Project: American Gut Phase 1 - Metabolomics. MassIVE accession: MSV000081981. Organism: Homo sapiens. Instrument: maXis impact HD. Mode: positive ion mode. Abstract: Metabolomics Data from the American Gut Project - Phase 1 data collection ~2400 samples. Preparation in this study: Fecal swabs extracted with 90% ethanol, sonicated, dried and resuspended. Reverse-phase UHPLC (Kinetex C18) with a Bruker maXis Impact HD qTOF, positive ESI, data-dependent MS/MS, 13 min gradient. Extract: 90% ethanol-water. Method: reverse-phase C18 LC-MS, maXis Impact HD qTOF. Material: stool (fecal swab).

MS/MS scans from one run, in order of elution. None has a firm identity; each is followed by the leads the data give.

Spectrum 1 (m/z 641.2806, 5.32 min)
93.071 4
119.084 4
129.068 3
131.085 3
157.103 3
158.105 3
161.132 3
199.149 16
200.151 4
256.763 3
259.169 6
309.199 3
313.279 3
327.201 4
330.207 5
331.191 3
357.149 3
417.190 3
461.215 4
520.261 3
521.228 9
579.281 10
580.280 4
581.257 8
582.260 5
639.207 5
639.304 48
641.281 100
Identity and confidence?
Ion formula probably C29H46NaO14+. This scan alone may not settle the call.

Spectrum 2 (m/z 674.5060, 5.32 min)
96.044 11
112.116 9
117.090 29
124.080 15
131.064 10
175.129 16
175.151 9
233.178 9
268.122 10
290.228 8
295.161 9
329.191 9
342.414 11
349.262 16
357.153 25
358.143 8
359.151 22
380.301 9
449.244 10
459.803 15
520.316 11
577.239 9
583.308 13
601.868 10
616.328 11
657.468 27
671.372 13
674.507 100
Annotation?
Ion formula probably C33H72NO12+. This scan alone may not settle the call.

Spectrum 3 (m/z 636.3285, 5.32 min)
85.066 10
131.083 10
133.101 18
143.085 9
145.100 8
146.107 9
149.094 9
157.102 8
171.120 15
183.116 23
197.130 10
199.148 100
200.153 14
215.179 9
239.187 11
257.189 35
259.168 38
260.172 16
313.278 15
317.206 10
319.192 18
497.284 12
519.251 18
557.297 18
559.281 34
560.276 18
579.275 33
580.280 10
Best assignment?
Ion formula probably C35H46N3O8+.
Possible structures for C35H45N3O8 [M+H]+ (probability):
COC1C=CC=C(C)C(=O)NC2=CC(=O)C(NCc3ccccc3)=C(CC(C)CC(OC)C(O)C(C)C=C(C)C1OC(N)=O)C2=O, p=0.21
not listed, p=0.79
Peaks:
143.085: C11H11+
183.116: C14H15+
199.148: C15H19+
215.179: C16H23+
257.189: C18H25O+
259.168: C17H23O2+
313.278: C22H35N+•
317.206: C15H29N2O5+
319.192: C22H25NO+•
497.284: C25H41N2O8+
559.281: C33H39N2O6+ (C2H7NO2 lost)
560.276: C32H38N3O6+ (C3H8O2 lost)

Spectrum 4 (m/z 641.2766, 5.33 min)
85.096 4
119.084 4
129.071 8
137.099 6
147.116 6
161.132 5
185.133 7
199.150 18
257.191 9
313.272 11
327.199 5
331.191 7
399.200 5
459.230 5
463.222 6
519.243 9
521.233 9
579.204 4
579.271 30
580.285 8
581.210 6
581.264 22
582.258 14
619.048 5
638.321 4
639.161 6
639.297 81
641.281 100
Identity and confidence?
Ion formula probably C29H46NaO14+. This scan alone may not settle the call.

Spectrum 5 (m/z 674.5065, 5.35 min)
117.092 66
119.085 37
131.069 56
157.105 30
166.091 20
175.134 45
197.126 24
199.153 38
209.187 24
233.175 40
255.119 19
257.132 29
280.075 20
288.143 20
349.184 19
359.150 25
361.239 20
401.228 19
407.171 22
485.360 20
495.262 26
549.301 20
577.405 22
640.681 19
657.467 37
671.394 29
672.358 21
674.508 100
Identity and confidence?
Ion formula probably C33H72NO12+. This scan alone may not settle the call.

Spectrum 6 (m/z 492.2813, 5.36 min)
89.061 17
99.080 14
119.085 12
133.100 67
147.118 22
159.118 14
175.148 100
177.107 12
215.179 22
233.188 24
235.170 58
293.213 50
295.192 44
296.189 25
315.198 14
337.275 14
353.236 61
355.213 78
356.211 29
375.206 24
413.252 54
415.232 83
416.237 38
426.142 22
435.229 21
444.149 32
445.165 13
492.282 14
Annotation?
The ion is C23H42NO10+. This scan alone may not settle the call.
Peaks:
99.080: C6H11O+
119.085: C9H11+
159.118: C12H15+
175.148: C13H19+
215.179: C16H23+
233.188: C16H25O+
235.170: C15H23O2+
293.213: C21H27N+•
295.192: C20H25NO+•
413.252: C22H37O7+ (CH5NO3 lost)
415.232: C21H35O8+ (C2H7NO2 lost)
492.282: C23H42NO10+ (precursor)

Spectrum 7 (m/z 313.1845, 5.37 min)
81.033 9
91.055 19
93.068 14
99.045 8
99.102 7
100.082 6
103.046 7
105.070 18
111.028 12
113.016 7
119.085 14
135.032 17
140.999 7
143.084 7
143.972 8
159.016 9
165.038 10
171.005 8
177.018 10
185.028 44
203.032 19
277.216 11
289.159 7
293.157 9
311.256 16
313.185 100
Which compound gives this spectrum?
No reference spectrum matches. Formula: undetermined. Small ions: 119.085 C9H11+, 105.070 C8H9+, 99.045 C5H7O2+.

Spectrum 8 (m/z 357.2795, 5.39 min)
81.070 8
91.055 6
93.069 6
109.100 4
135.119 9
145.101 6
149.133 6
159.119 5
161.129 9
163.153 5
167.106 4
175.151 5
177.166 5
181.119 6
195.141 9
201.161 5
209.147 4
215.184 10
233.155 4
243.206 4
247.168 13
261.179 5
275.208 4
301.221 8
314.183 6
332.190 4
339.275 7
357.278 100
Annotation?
The ion is C24H37O2+.

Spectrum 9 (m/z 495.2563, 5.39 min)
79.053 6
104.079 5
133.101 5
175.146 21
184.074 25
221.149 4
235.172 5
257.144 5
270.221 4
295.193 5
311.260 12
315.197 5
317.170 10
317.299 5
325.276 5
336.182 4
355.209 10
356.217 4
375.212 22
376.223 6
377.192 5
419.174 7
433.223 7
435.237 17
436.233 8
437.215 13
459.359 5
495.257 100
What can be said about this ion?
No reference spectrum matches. Formula: undetermined. Small ions: 79.053 C6H7+.

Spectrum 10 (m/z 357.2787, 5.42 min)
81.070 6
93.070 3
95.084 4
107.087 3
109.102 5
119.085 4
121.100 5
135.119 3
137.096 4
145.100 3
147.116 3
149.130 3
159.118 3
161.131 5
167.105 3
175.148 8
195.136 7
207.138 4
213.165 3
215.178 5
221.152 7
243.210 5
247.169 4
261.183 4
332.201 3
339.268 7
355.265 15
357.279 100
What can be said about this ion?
The ion is C24H37O2+.
Peaks:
81.070: C6H9+
93.070: C7H9+
109.102: C8H13+
119.085: C9H11+
137.096: C9H13O+
145.100: C11H13+
147.116: C11H15+
161.131: C12H17+
167.105: C10H15O2+
175.148: C13H19+
207.138: C13H19O2+
215.178: C16H23+
221.152: C14H21O2+
243.210: C18H27+
247.169: C16H23O2+
261.183: C17H25O2+ (C7H12 lost)
339.268: C24H35O+ (H2O lost)
357.279: C24H37O2+ (precursor)

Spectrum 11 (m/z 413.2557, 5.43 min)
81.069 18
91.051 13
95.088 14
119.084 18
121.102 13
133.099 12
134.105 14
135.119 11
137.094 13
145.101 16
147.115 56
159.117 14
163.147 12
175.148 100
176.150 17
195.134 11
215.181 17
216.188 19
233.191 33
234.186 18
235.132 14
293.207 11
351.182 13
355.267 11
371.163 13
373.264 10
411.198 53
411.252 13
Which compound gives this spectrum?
Ion formula probably C22H37O7+. This scan alone may not settle the call.

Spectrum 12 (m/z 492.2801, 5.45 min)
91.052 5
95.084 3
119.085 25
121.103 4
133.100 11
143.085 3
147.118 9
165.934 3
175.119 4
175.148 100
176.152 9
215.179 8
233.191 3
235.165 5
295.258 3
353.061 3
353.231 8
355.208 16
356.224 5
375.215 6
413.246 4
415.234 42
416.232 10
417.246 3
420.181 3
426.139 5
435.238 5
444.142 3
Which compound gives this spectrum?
Likely formula C23H38O10 ([M+NH4]+, ion C23H42NO10+). Class: Carboxylic acids and derivatives.
Possible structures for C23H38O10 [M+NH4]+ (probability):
(4,6,7,9-tetraacetyloxy-5-propyldecan-2-yl) acetate, CCCC(C(CC(C)OC(C)=O)OC(C)=O)C(OC(C)=O)C(CC(C)OC(C)=O)OC(C)=O, p=0.09
CCCC(CC(CC(CC(CC(C)OC(C)=O)OC(C)=O)OC(C)=O)OC(C)=O)OC(C)=O (in silico), p=0.05
not listed, p=0.86
Peaks:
119.085: C9H11+
175.148: C13H19+
215.179: C16H23+
353.231: C20H33O5+
375.215: C22H31O5+
415.234: C21H35O8+ (C2H7NO2 lost)

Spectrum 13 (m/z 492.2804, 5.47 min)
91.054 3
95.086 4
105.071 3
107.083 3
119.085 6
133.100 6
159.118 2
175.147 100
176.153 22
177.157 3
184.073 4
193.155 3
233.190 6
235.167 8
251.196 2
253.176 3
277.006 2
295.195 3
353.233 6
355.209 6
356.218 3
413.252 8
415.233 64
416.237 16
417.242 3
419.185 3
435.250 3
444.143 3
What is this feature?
Likely formula C23H38O10 ([M+NH4]+, ion C23H42NO10+). Class: Carboxylic acids and derivatives.
Possible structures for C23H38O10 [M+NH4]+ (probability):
(4,6,7,9-tetraacetyloxy-5-propyldecan-2-yl) acetate, CCCC(C(CC(C)OC(C)=O)OC(C)=O)C(OC(C)=O)C(CC(C)OC(C)=O)OC(C)=O, p=0.09
CCCC(CC(CC(CC(CC(C)OC(C)=O)OC(C)=O)OC(C)=O)OC(C)=O)OC(C)=O (in silico), p=0.05
not listed, p=0.86
Peaks:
95.086: C7H11+
119.085: C9H11+
175.147: C13H19+
233.190: C16H25O+
353.233: C20H33O5+
355.209: C19H31O6+
413.252: C22H37O7+ (CH5NO3 lost)
415.233: C21H35O8+ (C2H7NO2 lost)

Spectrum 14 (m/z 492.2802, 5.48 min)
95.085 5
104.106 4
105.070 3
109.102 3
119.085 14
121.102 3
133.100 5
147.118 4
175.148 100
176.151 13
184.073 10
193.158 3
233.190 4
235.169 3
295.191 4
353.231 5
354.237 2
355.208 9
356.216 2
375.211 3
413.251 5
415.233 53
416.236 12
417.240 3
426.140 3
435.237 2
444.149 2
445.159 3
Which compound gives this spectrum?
Likely formula C23H38O10 ([M+NH4]+, ion C23H42NO10+).
Possible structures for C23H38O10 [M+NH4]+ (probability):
(4,6,7,9-tetraacetyloxy-5-propyldecan-2-yl) acetate, CCCC(C(CC(C)OC(C)=O)OC(C)=O)C(OC(C)=O)C(CC(C)OC(C)=O)OC(C)=O, p=0.09
CCCC(CC(CC(CC(CC(C)OC(C)=O)OC(C)=O)OC(C)=O)OC(C)=O)OC(C)=O (in silico), p=0.05
not listed, p=0.86
Peaks:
95.085: C7H11+
119.085: C9H11+
175.148: C13H19+
233.190: C16H25O+
295.191: C17H27O4+
353.231: C20H33O5+
413.251: C22H37O7+ (CH5NO3 lost)
415.233: C21H35O8+ (C2H7NO2 lost)

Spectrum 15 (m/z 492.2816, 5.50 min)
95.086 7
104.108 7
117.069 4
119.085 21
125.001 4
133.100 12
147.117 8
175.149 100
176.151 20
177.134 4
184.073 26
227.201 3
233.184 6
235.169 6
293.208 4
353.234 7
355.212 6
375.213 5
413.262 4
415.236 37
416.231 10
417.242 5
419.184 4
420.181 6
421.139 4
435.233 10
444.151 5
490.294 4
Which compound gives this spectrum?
Likely formula C23H38O10 ([M+NH4]+, ion C23H42NO10+). This scan alone may not settle the call.
Peaks:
95.086: C7H11+
119.085: C9H11+
147.117: C11H15+
175.149: C13H19+
184.073: C9H12O4+•
235.169: C15H23O2+
353.234: C20H33O5+
355.212: C19H31O6+

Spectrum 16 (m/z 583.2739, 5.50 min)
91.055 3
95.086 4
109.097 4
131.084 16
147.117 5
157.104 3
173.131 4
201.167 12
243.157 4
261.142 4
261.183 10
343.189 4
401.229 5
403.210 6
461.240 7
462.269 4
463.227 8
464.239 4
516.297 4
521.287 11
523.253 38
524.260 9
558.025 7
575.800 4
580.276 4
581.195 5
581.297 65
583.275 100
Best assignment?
Ion formula probably C27H44NaO12+. This scan alone may not settle the call.

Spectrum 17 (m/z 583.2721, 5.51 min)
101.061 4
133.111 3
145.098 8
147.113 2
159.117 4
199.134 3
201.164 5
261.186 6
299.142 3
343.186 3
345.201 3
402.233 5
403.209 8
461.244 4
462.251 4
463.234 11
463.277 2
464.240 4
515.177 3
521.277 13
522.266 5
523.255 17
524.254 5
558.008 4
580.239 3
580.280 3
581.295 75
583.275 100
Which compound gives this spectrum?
Ion formula probably C27H44NaO12+. This scan alone may not settle the call.

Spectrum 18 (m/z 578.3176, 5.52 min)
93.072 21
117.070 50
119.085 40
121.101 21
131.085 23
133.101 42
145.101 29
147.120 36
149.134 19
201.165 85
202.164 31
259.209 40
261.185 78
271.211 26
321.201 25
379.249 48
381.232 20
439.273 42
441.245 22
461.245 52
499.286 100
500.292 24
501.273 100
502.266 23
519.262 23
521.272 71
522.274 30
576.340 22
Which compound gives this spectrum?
Ion formula probably C27H48NO12+. This scan alone may not settle the call.

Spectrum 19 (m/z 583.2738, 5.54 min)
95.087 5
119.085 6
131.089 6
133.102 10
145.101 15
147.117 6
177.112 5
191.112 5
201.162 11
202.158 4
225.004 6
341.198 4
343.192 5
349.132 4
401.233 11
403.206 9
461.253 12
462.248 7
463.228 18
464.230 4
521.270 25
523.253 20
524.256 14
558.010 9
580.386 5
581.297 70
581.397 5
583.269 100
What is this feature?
Ion formula probably C27H44NaO12+.
Peaks:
119.085: C9H11+
145.101: C11H13+
147.117: C11H15+
225.004: C9H5O7+
349.132: C11H25O12+
401.233: C24H33O5+
463.228: C23H36NaO8+
521.270: C26H42NaO9+ (CH2O3 lost)
524.256: C25H41NaO10+•
583.269: C27H44NaO12+ (precursor)
